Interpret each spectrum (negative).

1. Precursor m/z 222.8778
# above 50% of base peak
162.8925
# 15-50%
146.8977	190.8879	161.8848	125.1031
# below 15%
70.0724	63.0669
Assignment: Reads as inorganic or metal-containing ion. Estimated probability 0.80. RT = 1461 s Collision energy 30.

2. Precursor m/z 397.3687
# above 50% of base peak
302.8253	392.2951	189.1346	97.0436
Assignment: Tentative composition C25H49O3-. This scan alone may not settle the call. Much of the strong signal is not assigned to this ion. RT = 1466 s Collision energy 30.

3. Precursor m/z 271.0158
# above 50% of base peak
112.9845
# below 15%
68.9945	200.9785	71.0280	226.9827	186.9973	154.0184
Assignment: Reads as inorganic or metal-containing ion. Estimated probability 0.65. RT = 1469 s Collision energy 30.

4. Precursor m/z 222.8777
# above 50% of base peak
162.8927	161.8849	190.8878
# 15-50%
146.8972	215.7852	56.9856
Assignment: Reads as inorganic or metal-containing ion. Estimated probability 0.80. RT = 1471 s Collision energy 30.

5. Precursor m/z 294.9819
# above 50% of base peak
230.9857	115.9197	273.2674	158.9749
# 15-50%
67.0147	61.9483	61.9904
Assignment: Reads as inorganic or metal-containing ion. Estimated probability 0.65. RT = 1475 s Collision energy 30.

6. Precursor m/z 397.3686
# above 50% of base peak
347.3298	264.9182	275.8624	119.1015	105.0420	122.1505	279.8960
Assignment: Tentative composition C25H49O3-. Much of the strong signal is not assigned to this ion. RT = 1477 s Collision energy 30.

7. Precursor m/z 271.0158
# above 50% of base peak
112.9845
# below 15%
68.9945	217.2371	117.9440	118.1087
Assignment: Reads as inorganic or metal-containing ion. Estimated probability 0.65. RT = 1479 s Collision energy 30.

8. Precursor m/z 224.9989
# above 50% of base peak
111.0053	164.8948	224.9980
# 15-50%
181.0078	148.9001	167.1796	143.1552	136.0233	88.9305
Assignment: Losses from the precursor: CO2 to 181.0078. No formula scored well. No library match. RT = 1480 s Collision energy 30.

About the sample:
Mass spectrometer: Thermo Q Exactive HF-X Orbitrap
This injection: run type: pooled QC; method: data-dependent MS2, negative mode; material: Hep3B Cells; chromatography: Reversed phase; Thermo Accucore C30 (150 x 2.1mm,2.6um)
Data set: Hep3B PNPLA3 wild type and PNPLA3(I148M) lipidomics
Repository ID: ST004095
